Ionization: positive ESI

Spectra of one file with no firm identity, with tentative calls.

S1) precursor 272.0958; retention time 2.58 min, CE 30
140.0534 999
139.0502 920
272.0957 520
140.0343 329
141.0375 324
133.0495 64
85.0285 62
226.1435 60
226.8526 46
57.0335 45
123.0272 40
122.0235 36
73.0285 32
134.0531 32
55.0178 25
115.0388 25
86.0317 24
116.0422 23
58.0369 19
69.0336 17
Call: Ion formula C11H15N2O6+; adduct and structure open. What was isolated is the M+1 isotope of that ion.

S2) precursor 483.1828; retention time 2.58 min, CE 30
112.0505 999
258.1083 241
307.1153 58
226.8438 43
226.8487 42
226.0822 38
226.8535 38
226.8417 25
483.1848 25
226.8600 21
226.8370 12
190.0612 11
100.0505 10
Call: Small ions: 112.0505 C4H6N3O+. Formula candidates: C19H27N6O9+ (score 0.15, explains 68%).

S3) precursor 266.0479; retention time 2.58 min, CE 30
186.0913 999 C12H12NO+ loss of SO3
266.0481 437 C12H12NO4S+ precursor
130.0498 135 C5H8NO3+
171.0678 93
88.0393 85 C3H6NO2+
184.0756 78 C12H10NO+ loss of H2O3S
159.0804 33
84.0445 29
226.8463 28
226.8494 22
131.0855 20
158.0964 20
226.8540 18
145.0648 17
185.0835 17
170.0601 16
141.0699 15
226.8562 13
179.1180 13
223.9705 12
134.0794 12
84.0809 11
Call: Ion formula probably C12H12NO4S+.
